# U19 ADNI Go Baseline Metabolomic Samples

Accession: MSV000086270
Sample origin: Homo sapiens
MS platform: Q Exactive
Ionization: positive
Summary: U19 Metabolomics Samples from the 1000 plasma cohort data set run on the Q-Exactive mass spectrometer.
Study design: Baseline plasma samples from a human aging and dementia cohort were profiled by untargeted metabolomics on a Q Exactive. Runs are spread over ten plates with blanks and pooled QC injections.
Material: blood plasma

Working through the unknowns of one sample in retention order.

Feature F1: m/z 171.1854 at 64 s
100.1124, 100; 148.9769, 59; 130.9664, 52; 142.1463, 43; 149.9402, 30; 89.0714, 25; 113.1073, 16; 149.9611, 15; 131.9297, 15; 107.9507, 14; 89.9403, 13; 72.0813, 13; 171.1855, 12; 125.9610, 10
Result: Likely formula C10H22N2 ([M+H]+, ion C10H23N2+). Some main peaks are unassigned, so the spectrum may be mixed.

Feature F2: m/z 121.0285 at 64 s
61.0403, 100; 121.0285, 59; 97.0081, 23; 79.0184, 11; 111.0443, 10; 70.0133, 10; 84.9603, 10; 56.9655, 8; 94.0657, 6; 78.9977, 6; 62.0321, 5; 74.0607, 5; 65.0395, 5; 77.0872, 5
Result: Ion formula C7H5O2+; adduct and structure open. A better scan would help confirm this. Some main peaks are unassigned, so the spectrum may be mixed.

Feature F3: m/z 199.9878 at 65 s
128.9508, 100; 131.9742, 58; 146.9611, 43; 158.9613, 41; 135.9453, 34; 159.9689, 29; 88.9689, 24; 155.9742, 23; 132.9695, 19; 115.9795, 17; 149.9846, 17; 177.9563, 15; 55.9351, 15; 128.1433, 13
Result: Reads as inorganic or metal-containing ion. Confidence 0.80.

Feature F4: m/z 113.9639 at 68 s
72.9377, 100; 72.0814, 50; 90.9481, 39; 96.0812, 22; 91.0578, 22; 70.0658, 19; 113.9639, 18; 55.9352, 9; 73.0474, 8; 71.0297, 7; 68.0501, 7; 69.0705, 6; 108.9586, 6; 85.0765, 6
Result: Probably not a sample metabolite as such: iron adduct ion, FeC2H4NO+. A better scan would help confirm this. Confidence 0.95.

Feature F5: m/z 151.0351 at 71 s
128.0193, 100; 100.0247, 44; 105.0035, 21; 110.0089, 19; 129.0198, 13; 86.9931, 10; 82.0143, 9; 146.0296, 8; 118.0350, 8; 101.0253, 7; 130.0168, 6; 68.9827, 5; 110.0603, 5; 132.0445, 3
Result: Probably not a sample metabolite as such: magnesium adduct ion, MgC5H7N2O2+. Confidence 0.79.

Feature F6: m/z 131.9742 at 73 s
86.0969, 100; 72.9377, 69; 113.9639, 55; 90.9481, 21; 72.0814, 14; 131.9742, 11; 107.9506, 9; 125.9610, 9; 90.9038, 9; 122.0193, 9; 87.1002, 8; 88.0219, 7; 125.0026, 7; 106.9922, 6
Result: Probably not a sample metabolite as such: iron adduct ion, FeC2H6NO2+. Confidence 0.97.

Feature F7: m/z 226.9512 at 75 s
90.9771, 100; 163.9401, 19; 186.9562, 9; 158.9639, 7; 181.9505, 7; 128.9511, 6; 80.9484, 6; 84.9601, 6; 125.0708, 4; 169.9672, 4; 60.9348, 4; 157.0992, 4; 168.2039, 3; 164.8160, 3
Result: Reads as inorganic or metal-containing ion. Confidence 0.80.

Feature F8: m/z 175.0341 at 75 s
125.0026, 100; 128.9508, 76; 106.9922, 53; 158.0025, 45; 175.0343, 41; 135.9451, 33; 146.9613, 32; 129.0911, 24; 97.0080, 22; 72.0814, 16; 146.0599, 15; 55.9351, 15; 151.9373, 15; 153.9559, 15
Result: Not annotated.
